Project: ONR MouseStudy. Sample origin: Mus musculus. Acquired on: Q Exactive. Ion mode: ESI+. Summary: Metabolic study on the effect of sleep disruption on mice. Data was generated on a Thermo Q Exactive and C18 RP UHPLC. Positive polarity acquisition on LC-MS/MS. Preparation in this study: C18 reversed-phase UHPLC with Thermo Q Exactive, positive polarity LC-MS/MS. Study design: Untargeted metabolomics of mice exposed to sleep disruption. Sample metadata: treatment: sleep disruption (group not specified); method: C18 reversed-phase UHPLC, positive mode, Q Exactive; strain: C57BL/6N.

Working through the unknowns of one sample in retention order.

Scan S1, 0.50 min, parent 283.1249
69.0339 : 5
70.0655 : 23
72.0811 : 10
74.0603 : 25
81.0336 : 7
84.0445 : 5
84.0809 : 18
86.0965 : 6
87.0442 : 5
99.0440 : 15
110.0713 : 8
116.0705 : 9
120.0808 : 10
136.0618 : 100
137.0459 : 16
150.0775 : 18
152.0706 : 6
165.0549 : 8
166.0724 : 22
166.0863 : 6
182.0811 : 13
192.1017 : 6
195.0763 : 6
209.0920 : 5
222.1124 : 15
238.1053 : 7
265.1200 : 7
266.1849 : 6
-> Tentative composition C11H20N2NaO5+. Another ion of the same compound would help confirm this.

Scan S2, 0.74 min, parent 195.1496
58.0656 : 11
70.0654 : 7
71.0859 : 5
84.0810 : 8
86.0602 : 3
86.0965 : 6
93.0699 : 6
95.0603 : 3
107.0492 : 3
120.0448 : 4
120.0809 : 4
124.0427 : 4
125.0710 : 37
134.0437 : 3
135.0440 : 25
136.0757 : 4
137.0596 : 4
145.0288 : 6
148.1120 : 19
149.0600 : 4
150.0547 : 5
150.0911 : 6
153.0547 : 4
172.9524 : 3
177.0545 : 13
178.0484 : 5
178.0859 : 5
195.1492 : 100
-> Precursor loses C2H7N to 150.0911, C3H9N to 136.0757. Main product ions: 148.1120 C10H14N+, 125.0710 C6H9N2O+. Tentative composition C11H19N2O+.

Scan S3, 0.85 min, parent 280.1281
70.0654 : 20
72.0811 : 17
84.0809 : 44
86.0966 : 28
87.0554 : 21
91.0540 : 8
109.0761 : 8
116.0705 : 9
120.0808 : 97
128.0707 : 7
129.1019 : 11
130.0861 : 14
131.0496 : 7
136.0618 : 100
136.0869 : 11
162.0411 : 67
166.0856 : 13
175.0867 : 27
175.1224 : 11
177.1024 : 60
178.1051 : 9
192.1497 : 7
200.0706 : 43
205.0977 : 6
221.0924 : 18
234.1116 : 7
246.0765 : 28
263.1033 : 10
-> Main product ions: 177.1024 C10H13N2O+, 120.0808 C8H10N+. Ion formula C13H18N3O4+; adduct and structure open. Likely class: Carboxylic acids and derivatives.

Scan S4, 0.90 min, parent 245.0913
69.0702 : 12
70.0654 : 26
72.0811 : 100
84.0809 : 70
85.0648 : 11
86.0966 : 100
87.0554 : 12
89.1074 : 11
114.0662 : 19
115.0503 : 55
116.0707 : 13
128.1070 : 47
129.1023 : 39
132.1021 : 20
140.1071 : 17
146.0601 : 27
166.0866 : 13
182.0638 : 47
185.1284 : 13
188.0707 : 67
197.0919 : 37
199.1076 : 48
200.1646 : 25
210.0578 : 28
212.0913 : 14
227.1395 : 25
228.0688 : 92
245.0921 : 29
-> By mass alone: 115.0503 C4H7N2O2+, 86.0966 C5H12N+, 84.0809 C5H10N+, 72.0811 C4H10N+, 70.0654 C4H8N+. Possible markers: 86.0966 (leucine or isoleucine immonium), 84.0809 (lysine or pipecolate immonium), 70.0654 (proline immonium). Formula: undetermined. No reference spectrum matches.

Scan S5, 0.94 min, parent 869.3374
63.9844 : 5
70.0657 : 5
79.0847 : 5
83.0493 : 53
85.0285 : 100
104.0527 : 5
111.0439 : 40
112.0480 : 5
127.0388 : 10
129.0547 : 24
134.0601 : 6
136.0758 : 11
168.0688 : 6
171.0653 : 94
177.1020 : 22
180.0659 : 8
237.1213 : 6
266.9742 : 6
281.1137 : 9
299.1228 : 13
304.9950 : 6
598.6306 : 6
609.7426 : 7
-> By mass alone: 136.0758 C8H10NO+, 129.0547 C6H9O3+, 85.0285 C4H5O2+, 83.0493 C5H7O+. Formula: undetermined. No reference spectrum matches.

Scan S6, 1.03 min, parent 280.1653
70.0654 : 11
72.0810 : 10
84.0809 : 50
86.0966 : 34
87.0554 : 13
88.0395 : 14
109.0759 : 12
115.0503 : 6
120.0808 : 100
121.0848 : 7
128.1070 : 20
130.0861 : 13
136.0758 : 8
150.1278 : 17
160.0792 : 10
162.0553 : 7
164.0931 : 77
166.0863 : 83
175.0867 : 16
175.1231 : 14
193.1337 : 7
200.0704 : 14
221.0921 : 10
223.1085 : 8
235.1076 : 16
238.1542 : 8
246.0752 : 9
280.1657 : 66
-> Precursor loses C2H7N to 235.1076. Ion formula C14H22N3O3+; adduct and structure open. A better scan would help confirm this.

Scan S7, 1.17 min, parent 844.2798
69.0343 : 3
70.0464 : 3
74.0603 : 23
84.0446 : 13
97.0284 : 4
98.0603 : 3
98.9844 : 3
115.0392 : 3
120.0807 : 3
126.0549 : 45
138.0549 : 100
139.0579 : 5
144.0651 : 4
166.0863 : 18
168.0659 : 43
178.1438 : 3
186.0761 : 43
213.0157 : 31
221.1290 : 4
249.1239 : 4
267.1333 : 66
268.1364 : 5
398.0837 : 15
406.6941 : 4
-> By mass alone: 168.0659 C8H10NO3+, 138.0549 C7H8NO2+, 126.0549 C6H8NO2+, 84.0446 C4H6NO+, 74.0603 C3H8NO+. Formula: undetermined. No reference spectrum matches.

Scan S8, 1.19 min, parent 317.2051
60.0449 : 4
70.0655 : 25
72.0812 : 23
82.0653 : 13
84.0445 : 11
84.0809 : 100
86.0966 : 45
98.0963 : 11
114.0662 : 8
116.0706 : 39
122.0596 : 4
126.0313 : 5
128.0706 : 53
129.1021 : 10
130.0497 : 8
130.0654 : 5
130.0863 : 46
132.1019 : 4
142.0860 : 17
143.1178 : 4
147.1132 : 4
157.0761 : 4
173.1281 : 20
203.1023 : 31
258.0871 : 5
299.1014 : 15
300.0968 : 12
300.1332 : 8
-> Main product ions: 130.0863 C6H12NO2+, 128.0706 C6H10NO2+, 84.0809 C5H10N+. C15H29N2O5+; most likely C15H28N2O5 as [M+H]+. No structure assigned. Likely class: Carboxylic acids and derivatives.

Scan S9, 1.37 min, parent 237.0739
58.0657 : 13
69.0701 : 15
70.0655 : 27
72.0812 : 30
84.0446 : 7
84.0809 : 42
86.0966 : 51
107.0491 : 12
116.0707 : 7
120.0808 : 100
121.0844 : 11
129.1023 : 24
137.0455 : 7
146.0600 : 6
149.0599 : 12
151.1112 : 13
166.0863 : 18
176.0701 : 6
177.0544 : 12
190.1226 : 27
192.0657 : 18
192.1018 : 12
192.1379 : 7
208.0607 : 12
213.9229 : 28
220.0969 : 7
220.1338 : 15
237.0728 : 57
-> By mass alone: 129.1023 C6H13N2O+, 86.0966 C5H12N+, 84.0809 C5H10N+, 72.0812 C4H10N+, 70.0655 C4H8N+. Possible markers: 86.0966 (leucine or isoleucine immonium), 84.0809 (lysine or pipecolate immonium), 70.0655 (proline immonium). Formula: undetermined. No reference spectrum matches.

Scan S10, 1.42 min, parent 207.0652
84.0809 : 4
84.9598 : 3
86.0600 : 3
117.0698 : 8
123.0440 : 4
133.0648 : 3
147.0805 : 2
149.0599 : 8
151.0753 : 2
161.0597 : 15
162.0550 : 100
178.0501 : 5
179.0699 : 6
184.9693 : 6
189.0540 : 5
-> Precursor loses CH2O2 to 161.0597. Fragments: 161.0597 C10H9O2+, 149.0599 C9H9O2+. Tentative composition C11H11O4+. Much of the strong signal is not assigned to this ion.

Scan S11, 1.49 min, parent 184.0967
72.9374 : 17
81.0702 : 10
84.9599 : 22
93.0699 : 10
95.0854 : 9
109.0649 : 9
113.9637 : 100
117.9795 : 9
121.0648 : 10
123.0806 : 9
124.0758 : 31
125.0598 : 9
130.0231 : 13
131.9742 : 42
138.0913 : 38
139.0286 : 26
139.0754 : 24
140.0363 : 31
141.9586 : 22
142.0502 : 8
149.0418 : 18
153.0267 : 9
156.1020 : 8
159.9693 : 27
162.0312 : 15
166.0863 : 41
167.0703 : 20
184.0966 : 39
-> Precursor loses H2O to 166.0863, CH3NO to 139.0754, CH2O2 to 138.0913, C2H4O2 to 124.0758. Fragments: 166.0863 C9H12NO2+, 139.0754 C8H11O2+, 138.0913 C8H12NO+, 124.0758 C7H10NO+. C9H14NO3+; most likely C9H13NO3 as [M+H]+. No structure assigned. Much of the strong signal is not assigned to this ion.

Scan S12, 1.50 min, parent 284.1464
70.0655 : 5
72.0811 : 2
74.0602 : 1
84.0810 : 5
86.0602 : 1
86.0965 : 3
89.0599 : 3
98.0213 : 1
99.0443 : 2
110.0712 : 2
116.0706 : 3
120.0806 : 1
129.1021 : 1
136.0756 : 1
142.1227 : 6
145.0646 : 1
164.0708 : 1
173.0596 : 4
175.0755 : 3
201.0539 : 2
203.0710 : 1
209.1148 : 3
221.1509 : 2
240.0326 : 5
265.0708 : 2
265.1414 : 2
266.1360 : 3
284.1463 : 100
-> Precursor loses H2O to 266.1360, C2H5NO2 to 209.1148. Fragments: 266.1360 C12H21NNaO4+, 209.1148 C10H18NaO3+, 175.0755 C11H11O2+, 142.1227 C8H16NO+, 84.0810 C5H10N+, 70.0655 C4H8N+. C12H23NNaO5+; most likely C12H23NO5 as [M+Na]+. No structure assigned. Likely class: Carboxylic acids and derivatives.

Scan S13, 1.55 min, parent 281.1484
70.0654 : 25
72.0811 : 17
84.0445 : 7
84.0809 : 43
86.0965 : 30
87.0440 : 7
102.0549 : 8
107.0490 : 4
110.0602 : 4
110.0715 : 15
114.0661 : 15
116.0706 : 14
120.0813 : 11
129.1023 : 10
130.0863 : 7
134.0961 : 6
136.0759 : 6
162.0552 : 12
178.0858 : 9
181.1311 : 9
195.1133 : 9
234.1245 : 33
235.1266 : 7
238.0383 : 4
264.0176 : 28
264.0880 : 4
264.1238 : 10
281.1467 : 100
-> Tentative composition C12H22N2NaO4+. A better scan would help confirm this.

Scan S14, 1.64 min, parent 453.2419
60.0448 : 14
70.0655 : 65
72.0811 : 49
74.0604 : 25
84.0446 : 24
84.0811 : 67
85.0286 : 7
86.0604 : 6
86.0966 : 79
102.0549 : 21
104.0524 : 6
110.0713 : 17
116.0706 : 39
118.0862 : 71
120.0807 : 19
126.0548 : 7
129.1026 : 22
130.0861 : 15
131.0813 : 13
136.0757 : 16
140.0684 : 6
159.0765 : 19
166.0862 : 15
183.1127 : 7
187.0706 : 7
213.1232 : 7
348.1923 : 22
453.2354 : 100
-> By mass alone: 118.0862 C5H12NO2+, 86.0966 C5H12N+, 84.0811 C5H10N+, 72.0811 C4H10N+, 70.0655 C4H8N+. Possible markers: 86.0966 (leucine or isoleucine immonium), 84.0811 (lysine or pipecolate immonium), 70.0655 (proline immonium). Ranked ion formulas (unconfirmed): C23H37N2O5S+ (96% of fragment height). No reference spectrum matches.

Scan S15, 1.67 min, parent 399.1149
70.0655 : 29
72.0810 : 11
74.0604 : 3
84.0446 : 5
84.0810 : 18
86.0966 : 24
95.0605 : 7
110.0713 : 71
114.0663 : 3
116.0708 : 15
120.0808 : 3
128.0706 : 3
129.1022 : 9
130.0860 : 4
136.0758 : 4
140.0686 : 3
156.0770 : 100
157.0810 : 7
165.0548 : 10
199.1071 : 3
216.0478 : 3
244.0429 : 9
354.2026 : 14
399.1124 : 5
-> By mass alone: 116.0708 C5H10NO2+, 86.0966 C5H12N+, 84.0810 C5H10N+, 72.0810 C4H10N+, 70.0655 C4H8N+. Possible markers: 86.0966 (leucine or isoleucine immonium), 84.0810 (lysine or pipecolate immonium), 70.0655 (proline immonium). Ranked ion formulas (unconfirmed): C15H19N4O9+ (91% of fragment height). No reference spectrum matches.

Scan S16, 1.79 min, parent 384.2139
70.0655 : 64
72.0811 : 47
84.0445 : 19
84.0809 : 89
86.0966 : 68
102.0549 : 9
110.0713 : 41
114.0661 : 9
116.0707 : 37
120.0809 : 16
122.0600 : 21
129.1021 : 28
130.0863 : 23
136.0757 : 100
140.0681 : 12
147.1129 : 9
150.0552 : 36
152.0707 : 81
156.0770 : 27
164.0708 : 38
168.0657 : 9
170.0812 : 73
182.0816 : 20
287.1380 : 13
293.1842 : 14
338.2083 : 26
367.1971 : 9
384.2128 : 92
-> Precursor loses CH2O2 to 338.2083. Tentative composition C18H30N3O6+. Another ion of the same compound would help confirm this.

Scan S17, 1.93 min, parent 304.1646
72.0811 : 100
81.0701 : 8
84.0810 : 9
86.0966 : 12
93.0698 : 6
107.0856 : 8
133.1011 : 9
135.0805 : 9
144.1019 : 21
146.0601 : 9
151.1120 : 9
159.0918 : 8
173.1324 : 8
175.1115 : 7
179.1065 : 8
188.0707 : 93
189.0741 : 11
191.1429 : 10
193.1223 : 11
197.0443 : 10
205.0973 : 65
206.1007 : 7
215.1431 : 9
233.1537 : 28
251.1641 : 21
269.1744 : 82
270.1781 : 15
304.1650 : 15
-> Fragments: 188.0707 C11H10NO2+, 72.0811 C4H10N+. Likely Val-trp, CC(C)C(N)C(=O)NC(Cc1c[nH]c2ccccc12)C(=O)O or a close isomer (C16H21N3O3, [M+H]+).
Chance of each structure for C16H21N3O3 [M+H]+: 0.79 Val-trp, CC(C)C(N)C(=O)NC(Cc1c[nH]c2ccccc12)C(=O)O; 0.04 2-(2-aminopentanoylamino)-3-(1H-indol-3-yl)propanoic acid, CCCC(N)C(=O)NC(Cc1c[nH]c2ccccc12)C(=O)O; 0.17 something else

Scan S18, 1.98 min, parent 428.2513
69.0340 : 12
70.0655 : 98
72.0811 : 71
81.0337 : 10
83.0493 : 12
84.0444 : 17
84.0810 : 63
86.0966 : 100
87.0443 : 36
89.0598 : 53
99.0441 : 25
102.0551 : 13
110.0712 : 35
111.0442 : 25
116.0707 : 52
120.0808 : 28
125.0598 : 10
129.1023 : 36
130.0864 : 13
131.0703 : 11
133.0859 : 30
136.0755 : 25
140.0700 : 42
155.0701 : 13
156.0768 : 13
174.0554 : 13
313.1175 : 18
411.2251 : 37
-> Precursor loses NH3 to 411.2251. Tentative composition C18H38NO10+. A better scan would help confirm this.

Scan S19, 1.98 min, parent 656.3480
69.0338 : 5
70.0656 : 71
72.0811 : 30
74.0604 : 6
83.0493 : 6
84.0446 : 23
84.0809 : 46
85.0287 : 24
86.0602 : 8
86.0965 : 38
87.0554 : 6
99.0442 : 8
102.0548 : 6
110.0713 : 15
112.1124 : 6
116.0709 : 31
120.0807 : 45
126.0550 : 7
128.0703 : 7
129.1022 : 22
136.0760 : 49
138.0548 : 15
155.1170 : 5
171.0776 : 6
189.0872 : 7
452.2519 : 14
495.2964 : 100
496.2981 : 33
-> By mass alone: 136.0760 C8H10NO+, 120.0807 C8H10N+, 86.0965 C5H12N+, 84.0809 C5H10N+, 70.0656 C4H8N+. Possible markers: 136.0760 (tyrosine immonium), 120.0807 (phenylalanine immonium), 86.0965 (leucine or isoleucine immonium). Formula: undetermined. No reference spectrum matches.
